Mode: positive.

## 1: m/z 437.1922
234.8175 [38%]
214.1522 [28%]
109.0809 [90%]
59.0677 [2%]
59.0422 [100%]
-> Best ion formula, uncertain: C24H30NaO6+. This scan alone may not settle the call. Some main peaks are unassigned, so the spectrum may be mixed. Observed at 13.8 min.

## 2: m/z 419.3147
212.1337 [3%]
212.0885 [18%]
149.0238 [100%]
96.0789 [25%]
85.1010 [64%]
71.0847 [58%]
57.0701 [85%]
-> Fragments with one fitting formula: 85.1010 C6H13+, 71.0847 C5H11+, 57.0701 C4H9+. Observed at 13.8 min.

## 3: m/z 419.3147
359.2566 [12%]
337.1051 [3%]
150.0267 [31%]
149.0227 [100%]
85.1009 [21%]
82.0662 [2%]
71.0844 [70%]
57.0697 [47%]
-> Fragments with one fitting formula: 85.1009 C6H13+, 57.0697 C4H9+. Observed at 13.7 min.

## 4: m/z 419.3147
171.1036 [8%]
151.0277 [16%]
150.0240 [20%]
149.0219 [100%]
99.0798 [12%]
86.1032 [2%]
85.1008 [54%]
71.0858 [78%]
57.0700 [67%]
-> Fragments with one fitting formula: 85.1008 C6H13+, 71.0858 C5H11+, 57.0700 C4H9+. Observed at 13.8 min.

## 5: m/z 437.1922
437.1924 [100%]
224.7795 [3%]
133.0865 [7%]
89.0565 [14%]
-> Best ion formula, uncertain: C24H30NaO6+. This scan alone may not settle the call. Observed at 13.7 min.

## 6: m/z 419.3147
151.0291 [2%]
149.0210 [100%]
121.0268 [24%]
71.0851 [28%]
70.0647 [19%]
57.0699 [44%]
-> Fragments with one fitting formula: 71.0851 C5H11+, 70.0647 C4H8N+, 57.0699 C4H9+. Commonly read as 70.0647 (proline immonium), though other structures fit. Observed at 13.8 min.

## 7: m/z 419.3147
224.1367 [22%]
165.0478 [15%]
149.0224 [100%] = C8H5O3+
121.0266 [11%]
93.0319 [27%]
85.1003 [45%] = C6H13+
72.0918 [14%]
71.0847 [75%] = C5H11+
65.0401 [12%]
57.0685 [12%]
-> C26H43O4+; most likely C26H42O4 as [M+H]+. No structure assigned. Likely class: Benzene and substituted derivatives. This scan alone may not settle the call. Confidence 0.89. Observed at 13.8 min.
Possible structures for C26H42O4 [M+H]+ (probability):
- Diisononyl phthalate, CC(C)CCCCCCOC(=O)c1ccccc1C(=O)OCCCCCCC(C)C, p=0.30
- Octyl decyl phthalate, CCCCCCCCCCOC(=O)c1ccccc1C(=O)OCCCCCCCC, p=0.05
- none of these, p=0.65

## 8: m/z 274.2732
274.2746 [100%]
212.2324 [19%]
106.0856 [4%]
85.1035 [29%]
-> The ion is C16H36NO2+. This scan alone may not settle the call. Observed at 13.7 min.

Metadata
Organism: Tunicata
MS platform: 6545 Q-TOF LC/MS
Study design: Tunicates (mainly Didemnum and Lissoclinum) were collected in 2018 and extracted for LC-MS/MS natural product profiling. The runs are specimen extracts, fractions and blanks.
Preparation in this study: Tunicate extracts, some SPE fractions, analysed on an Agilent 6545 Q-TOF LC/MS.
Material: tunicate
Method: Agilent 6545 Q-TOF LC/MS
Project: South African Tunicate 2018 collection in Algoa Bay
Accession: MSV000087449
